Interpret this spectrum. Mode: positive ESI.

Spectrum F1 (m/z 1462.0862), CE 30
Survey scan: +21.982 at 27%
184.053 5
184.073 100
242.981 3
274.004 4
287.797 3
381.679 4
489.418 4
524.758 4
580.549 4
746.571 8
Tentatively the lipid PC 31:0 (C39H78NO8P, [2M+Na]+). Another ion of the same compound would help confirm this. tR 11.5 min.

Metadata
Source: Caenorhabditis elegans
Mass spectrometer: Thermo Orbitrap ID-X Tribrid
Sample metadata: material: whole worms (day 1 adults); genotype: wild type; medium: NGM plates with OP50, 51 mM NaCl; time: day 1 adult; method: positive mode lipidomics, C18; chromatography: Reversed phase; Thermo Accucore Vanquish C18+ UHPLC (100 x 2.1mm, 1.5um)
Title: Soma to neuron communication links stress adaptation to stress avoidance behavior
